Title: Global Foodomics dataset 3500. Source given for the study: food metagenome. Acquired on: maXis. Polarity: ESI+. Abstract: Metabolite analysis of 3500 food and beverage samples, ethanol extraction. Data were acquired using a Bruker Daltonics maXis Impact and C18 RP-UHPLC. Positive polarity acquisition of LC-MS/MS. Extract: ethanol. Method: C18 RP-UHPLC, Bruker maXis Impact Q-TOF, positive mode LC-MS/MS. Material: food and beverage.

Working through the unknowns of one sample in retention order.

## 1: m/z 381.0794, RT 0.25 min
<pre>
138.056:121;
203.052:496 "C6H12NaO6+";
217.065:104;
219.026:63 "C9H8NaO5+";
262.141:52;
379.117:262;
381.080:1000 "C15H18NaO10+ (precursor)"
</pre>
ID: Ion formula C15H18NaO10+; adduct and structure open. This scan alone may not settle the call.

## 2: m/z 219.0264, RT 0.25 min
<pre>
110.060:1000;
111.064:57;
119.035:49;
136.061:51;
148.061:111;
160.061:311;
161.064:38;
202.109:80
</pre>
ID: Not annotated.

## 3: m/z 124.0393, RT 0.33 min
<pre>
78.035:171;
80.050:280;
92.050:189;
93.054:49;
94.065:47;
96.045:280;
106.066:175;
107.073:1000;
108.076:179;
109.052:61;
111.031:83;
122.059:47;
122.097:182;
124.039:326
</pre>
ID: Ion formula C6H6NO2+; adduct and structure open. Much of the strong signal is not assigned to this ion.

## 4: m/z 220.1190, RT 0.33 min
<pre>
107.074:52;
119.035:79 "C5H3N4+";
120.080:53 "C8H10N+";
121.051:37;
125.023:50;
136.062:312 "C5H6N5+";
148.061:1000 "C6H6N5+";
149.064:61;
160.062:417 "C7H6N5+";
176.095:77;
185.081:41;
187.088:39;
202.109:113 "C10H12N5+";
220.119:606 "C10H14N5O+ (precursor)"
</pre>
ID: [M+H]+ of C10H13N5O; best candidate, uncertain: Zeatin, CC(=CCNc1nc[nH]c2ncnc1-2)CO. Class: Imidazopyrimidines.
Possible structures for C10H13N5O [M+H]+ (probability): 51% Zeatin, CC(=CCNc1nc[nH]c2ncnc1-2)CO | 7% CC1(C)OC1CNc1ncnc2nc[nH]c12 (in silico) | 4% 3-ethyl-1-(7H-purin-6-yl)azetidin-3-ol, CCC1(O)CN(c2ncnc3nc[nH]c23)C1 | 38% none of these

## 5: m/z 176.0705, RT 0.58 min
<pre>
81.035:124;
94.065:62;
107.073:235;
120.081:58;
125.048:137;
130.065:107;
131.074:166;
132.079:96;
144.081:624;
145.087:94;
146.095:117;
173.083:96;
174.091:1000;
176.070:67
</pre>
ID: Tentative composition C10H10NO2+.

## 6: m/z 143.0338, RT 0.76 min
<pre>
69.034:32 "C4H5O+";
96.017:33;
109.005:27;
117.059:27;
118.012:27;
125.022:106 "C6H5O3+";
143.034:1000 "C6H7O4+ (precursor)"
</pre>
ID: Likely formula C6H6O4 ([M+H]+, ion C6H7O4+).
Possible structures for C6H6O4 [M+H]+ (probability): 5% 4-hydroxy-5-methylfuran-2-carboxylic acid, Cc1oc(C(=O)O)cc1O | 3% cis,cis-muconic acid, O=C(O)C=CC=CC(=O)O | 3% 4-(hydroxymethyl)-5-hydroxy-2h-pyran-2-one, O=c1cc(CO)c(O)co1 | 89% none of these

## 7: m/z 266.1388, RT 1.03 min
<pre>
117.034:41 "C8H5O+";
135.044:158 "C8H7O2+";
137.062:49;
145.028:70 "C9H5O2+";
163.038:1000 "C9H7O3+";
164.044:70;
176.104:42;
207.065:845 "C11H11O4+";
208.068:112;
264.156:44;
266.140:44 "C14H20NO4+ (precursor)"
</pre>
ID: [M]+ of C14H20NO4; best candidate, uncertain: Caffeoylcholine, C[N+](C)(C)CCOC(=O)C=Cc1ccc(O)c(O)c1. Class: Cinnamic acids and derivatives.
Possible structures for C14H20NO4 [M]+ (probability): 69% Caffeoylcholine, C[N+](C)(C)CCOC(=O)C=Cc1ccc(O)c(O)c1 | 31% none of these

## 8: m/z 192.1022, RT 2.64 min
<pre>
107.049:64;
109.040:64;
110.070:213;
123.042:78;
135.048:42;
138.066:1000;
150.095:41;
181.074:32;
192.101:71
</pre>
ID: Ion formula C11H14NO2+; adduct and structure open. This scan alone may not settle the call.

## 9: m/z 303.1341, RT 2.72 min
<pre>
161.067:50;
167.081:160 "C8H11N2O2+";
195.092:1000 "C13H11N2+";
196.095:128;
202.085:62;
207.095:79;
216.076:54;
285.123:270 "C16H17N2O3+";
303.135:113 "C16H19N2O4+ (precursor)"
</pre>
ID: [M+H]+ of C16H18N2O4; best candidate, uncertain: Aspergillspin B, OCC(O)C(O)CC(O)c1nccc2c1[nH]c1ccccc12.
Possible structures for C16H18N2O4 [M+H]+ (probability): 60% Aspergillspin B, OCC(O)C(O)CC(O)c1nccc2c1[nH]c1ccccc12 | 40% none of these

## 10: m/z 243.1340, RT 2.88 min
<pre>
84.045:1000 "C4H6NO+";
86.098:618;
87.101:85;
123.046:50;
132.103:223 "C6H14NO2+";
134.062:57;
167.014:55;
197.062:53;
197.127:52;
241.103:57
</pre>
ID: Ion formula C11H19N2O4+; adduct and structure open. Class: Carboxylic acids and derivatives. This scan alone may not settle the call.
Possible structures for C11H18N2O4 [M+H]+ (probability): 20% Pyroglutamylleucine, CC(C)CC(NC(=O)C1CCC(=O)N1)C(=O)O | 6% PyroglutamylIsoleucine, CCC(C)C(NC(=O)C1CCC(=O)N1)C(=O)O | 74% none of these

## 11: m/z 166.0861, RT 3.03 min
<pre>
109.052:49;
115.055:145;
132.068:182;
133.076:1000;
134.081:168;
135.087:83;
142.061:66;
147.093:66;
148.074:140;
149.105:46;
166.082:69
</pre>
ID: Tentative composition C9H12NO2+. Much of the strong signal is not assigned to this ion.

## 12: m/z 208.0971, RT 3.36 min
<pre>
70.068:55;
98.063:34;
103.054:212 "C8H7+";
114.090:66;
120.081:1000 "C8H10N+ phenylalanine immonium";
121.083:62;
138.129:65;
154.074:76;
183.148:55
</pre>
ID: [M+H]+ of C11H13NO3, probably N-acetylphenylalanine, CC(=O)NC(Cc1ccccc1)C(=O)O. Class: Carboxylic acids and derivatives.
Possible structures for C11H13NO3 [M+H]+ (probability): 72% N-acetylphenylalanine, CC(=O)NC(Cc1ccccc1)C(=O)O | 28% none of these

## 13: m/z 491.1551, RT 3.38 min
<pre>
109.029:46 "C6H5O2+";
137.023:1000 "C7H5O3+";
138.028:88;
161.059:153 "C10H9O2+";
163.040:51 "C9H7O3+";
177.056:48;
189.055:332 "C11H9O3+";
190.056:47;
207.064:93;
253.085:44;
271.097:265 "C16H15O4+";
272.101:44;
297.074:68;
489.182:46
</pre>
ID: Tentative composition C24H27O11+.

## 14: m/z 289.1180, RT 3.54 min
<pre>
109.029:61 "C6H5O2+";
123.045:49 "C7H7O2+";
133.076:49 "C8H9N2+";
188.072:43;
213.102:112 "C13H13N2O+";
215.083:55 "C12H11N2O2+";
228.086:40;
229.097:1000 "C13H13N2O2+";
230.104:680;
243.111:101;
244.125:43;
245.128:42 "C14H17N2O2+";
271.109:65;
289.118:311 "C15H17N2O4+ (precursor)"
</pre>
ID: Likely formula C15H16N2O4 ([M+H]+, ion C15H17N2O4+). This scan alone may not settle the call.

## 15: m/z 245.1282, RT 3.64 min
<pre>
98.060:173 "C5H8NO+";
118.065:253 "C8H8N+";
120.080:1000 "C8H10N+";
130.064:182;
132.081:260 "C9H10N+";
142.065:108 "C10H8N+";
144.082:152 "C10H10N+";
146.060:387 "C9H8NO+";
153.066:156 "C7H9N2O2+";
154.074:990 "C7H10N2O2+•";
159.091:339;
170.062:111;
188.071:164 "C11H10NO2+";
245.127:188 "C14H17N2O2+ (precursor)"
</pre>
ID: Likely cyclo(L-Phe-D-Pro), O=C1NC(Cc2ccccc2)C(=O)N2CCCC12 or a close isomer (C14H16N2O2, [M+H]+). Class: Carboxylic acids and derivatives.
Possible structures for C14H16N2O2 [M+H]+ (probability): 85% cyclo(L-Phe-D-Pro), O=C1NC(Cc2ccccc2)C(=O)N2CCCC12 | 3% 3-benzyl-6-propan-2-ylidenepiperazine-2,5-dione, CC(C)=C1NC(=O)C(Cc2ccccc2)NC1=O | 12% none of these

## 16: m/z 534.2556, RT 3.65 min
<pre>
84.045:66 "C4H6NO+";
110.071:82 "C5H8N3+";
129.065:176 "C5H9N2O2+";
136.076:1000 "C8H10NO+";
167.081:63 "C8H11N2O2+";
195.073:101 "C4H11N4O5+";
212.104:132 "C9H14N3O3+";
240.098:253 "C10H14N3O4+";
241.104:68;
247.104:62 "C8H15N4O5+";
295.166:226 "C15H23N2O4+";
358.144:85 "C23H20NO3+";
531.205:99;
532.212:163
</pre>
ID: Likely formula C25H35N5O8 ([M+H]+, ion C25H36N5O8+).
Possible structures for C25H35N5O8 [M+H]+ (probability): 8% CC(C)CC(NC(=O)C(Cc1ccc(O)cc1)NC(=O)C(CCC(N)=O)NC(=O)C1CCC(=O)N1)C(=O)O (in silico) | 4% CCC(C)C(NC(=O)C(Cc1ccc(O)cc1)NC(=O)C(CCC(N)=O)NC(=O)C1CCC(=O)N1)C(=O)O (in silico) | 88% none of these

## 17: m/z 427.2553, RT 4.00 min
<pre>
86.097:1000 "C5H12N+";
171.079:452 "C10H9N3+•";
172.084:113;
173.096:221 "C12H13O+";
189.092:117;
195.086:99 "C7H15O6+";
197.128:802 "C10H17N2O2+";
199.111:227 "C12H13N3+•";
201.125:130;
203.138:210 "C9H19N2O3+";
245.116:176;
263.129:116 "C15H19O4+";
265.142:157 "C13H19N3O3+•";
425.207:108
</pre>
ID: Likely formula C20H34N4O6 ([M+H]+, ion C20H35N4O6+). This scan alone may not settle the call.
Possible structures for C20H34N4O6 [M+H]+ (probability): 6% CC(C)CC(NC(=O)C(CC(C)C)NC(=O)C1CCC(=O)N1)C(=O)NC(C)C(=O)O (in silico) | 4% CCC(C)C(NC(=O)C1CCC(=O)N1)C(=O)NC(C(=O)NC(C)C(=O)O)C(C)CC (in silico) | 90% none of these

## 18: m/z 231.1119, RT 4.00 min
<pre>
121.077:168 "C7H9N2+";
199.086:136 "C12H11N2O+";
214.075:37;
215.081:1000 "C12H11N2O2+";
216.089:394 "C12H12N2O2+•";
217.086:38;
231.113:408 "C13H15N2O2+ (precursor)"
</pre>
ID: Likely formula C13H14N2O2 ([M+H]+, ion C13H15N2O2+).
Possible structures for C13H14N2O2 [M+H]+ (probability): 8% 2-methoxy-4-[(E)-2-(5-methyl-1H-pyrazol-3-yl)ethenyl]phenol, COc1cc(C=Cc2cc(C)[nH]n2)ccc1O | 5% 3-methoxy-4-[(E)-2-(5-methyl-1H-pyrazol-3-yl)ethenyl]phenol, COc1cc(O)ccc1C=Cc1cc(C)[nH]n1 | 4% 2-methoxy-5-[2-(5-methyl-1H-pyrazol-3-yl)ethenyl]phenol, COc1ccc(C=Cc2cc(C)[nH]n2)cc1O | 83% none of these

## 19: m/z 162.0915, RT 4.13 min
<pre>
106.066:86 "C7H8N+";
110.062:59;
117.071:47;
118.068:98;
119.073:124 "C8H9N+•";
120.080:678 "C8H10N+";
121.083:88;
134.059:150 "C8H8NO+";
144.080:129 "C10H10N+";
162.092:1000 "C10H12NO+ (precursor)"
</pre>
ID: Tentative composition C10H12NO+. Another ion of the same compound would help confirm this.

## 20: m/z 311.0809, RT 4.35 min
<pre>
92.050:95 "C6H6N+ from *c1ccc(N)cc1";
108.045:415 "C6H6NO+";
127.050:48 "C5H7N2O2+";
141.053:52;
154.061:124 "C6H8N3O2+ from *Nc1cc(OC)nc(OC)n1";
155.069:77;
156.011:366 "C6H6NO2S+ from *S(=O)(=O)c1ccc(N)cc1";
156.077:1000 "C6H10N3O2+ from *Nc1cc(OC)nc(OC)n1";
157.080:62;
173.058:84;
218.022:78 "C6H8N3O4S+ from *S(=O)(=O)Nc1cc(OC)nc(OC)n1";
230.079:44;
245.103:104 "C12H13N4O2+";
311.081:149 "C12H15N4O4S+ (precursor)"
</pre>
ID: [M+H]+ of C12H14N4O4S, probably Sulfadimethoxine, COc1cc(NS(=O)(=O)c2ccc(N)cc2)nc(OC)n1.
Possible structures for C12H14N4O4S [M+H]+ (probability): 79% Sulfadimethoxine, COc1cc(NS(=O)(=O)c2ccc(N)cc2)nc(OC)n1 | 9% sulphamoprine, COc1cc(OC)nc(NS(=O)(=O)c2ccc(N)cc2)n1 | 5% Sulfadoxine, COc1ncnc(NS(=O)(=O)c2ccc(N)cc2)c1OC | 7% none of these

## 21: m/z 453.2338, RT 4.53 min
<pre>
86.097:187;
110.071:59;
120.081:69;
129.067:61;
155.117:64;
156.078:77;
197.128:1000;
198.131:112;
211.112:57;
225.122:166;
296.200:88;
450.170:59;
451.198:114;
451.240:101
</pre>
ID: Low-mass fragments fit 120.081 C8H10N+, 110.071 C5H8N3+.

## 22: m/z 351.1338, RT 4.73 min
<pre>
119.049:251 "C8H7O+";
147.044:1000 "C9H7O2+";
148.048:121;
280.129:44
</pre>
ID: [M+H]+ of C20H18N2O4; a weak lead is O=C(C=Cc1ccc(O)cc1)NC(Cc1c[nH]c2ccccc12)C(=O)O or something close to it.
Possible structures for C20H18N2O4 [M+H]+ (probability): 35% O=C(C=Cc1ccc(O)cc1)NC(Cc1c[nH]c2ccccc12)C(=O)O | 5% NC(Cc1c[nH]c2ccccc12)C(=O)OC(=O)C=Cc1ccc(O)cc1 | 60% none of these

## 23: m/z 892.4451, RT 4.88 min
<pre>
120.082:121 "C8H10N+";
199.109:89 "C9H15N2O3+";
227.102:226 "C10H15N2O4+";
311.127:90;
362.170:50;
372.190:120;
390.163:52 "C14H24N5O8+";
408.176:1000;
409.181:177;
457.280:67;
485.270:81;
562.328:54;
890.406:63;
892.439:63 "C45H62N7O12+ (precursor)"
</pre>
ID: Likely formula C45H61N7O12 ([M+H]+, ion C45H62N7O12+).

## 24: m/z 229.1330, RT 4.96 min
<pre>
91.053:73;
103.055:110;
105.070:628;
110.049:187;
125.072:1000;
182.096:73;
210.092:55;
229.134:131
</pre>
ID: Candidate ion formulas, none certain: C14H17N2O+ (62% of fragment height). Low-mass fragments fit 125.072 C6H9N2O+, 105.070 C8H9+.

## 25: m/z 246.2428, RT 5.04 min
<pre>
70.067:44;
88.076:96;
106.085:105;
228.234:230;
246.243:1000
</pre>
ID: Ion formula C14H32NO2+; adduct and structure open. This scan alone may not settle the call.

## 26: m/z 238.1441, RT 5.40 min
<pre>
109.065:58 "C7H9O+";
119.083:69;
121.088:51;
136.112:297 "C9H14N+";
137.093:34;
148.076:267 "C9H10NO+";
149.084:52;
150.087:37;
150.128:106 "C10H16N+";
178.122:1000 "C11H16NO+";
238.142:91 "C13H20NO3+ (precursor)"
</pre>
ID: Likely formula C13H19NO3 ([M+H]+, ion C13H20NO3+).

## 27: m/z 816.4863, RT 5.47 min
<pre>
86.097:116 "C5H12N+";
136.076:1000 "C8H10NO+";
235.108:100 "C12H15N2O3+";
310.213:91 "C16H28N3O3+";
338.207:540 "C17H28N3O4+";
339.210:136;
348.193:91;
473.277:288 "C25H37N4O5+";
474.276:109;
501.270:711;
502.276:221;
572.307:748 "C29H42N5O7+";
573.311:241;
685.394:84
</pre>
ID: Likely formula C41H65N7O10 ([M+H]+, ion C41H66N7O10+).

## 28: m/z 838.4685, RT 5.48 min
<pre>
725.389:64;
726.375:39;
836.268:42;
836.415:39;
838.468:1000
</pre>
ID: Likely formula C41H65N7O10 ([M+Na]+, ion C41H65N7NaO10+). This scan alone may not settle the call.

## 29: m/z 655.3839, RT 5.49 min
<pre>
70.067:89;
183.149:528 "C10H19N2O+";
184.151:115;
211.142:224;
228.171:668 "C11H22N3O2+";
229.176:101;
245.131:53;
281.149:1000 "C14H21N2O4+";
282.152:136;
428.218:300 "C23H30N3O5+";
429.225:89 "C21H29N6O4+";
525.270:56 "C28H37N4O6+";
652.362:44;
653.282:59
</pre>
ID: Likely formula C34H50N6O7 ([M+H]+, ion C34H51N6O7+).
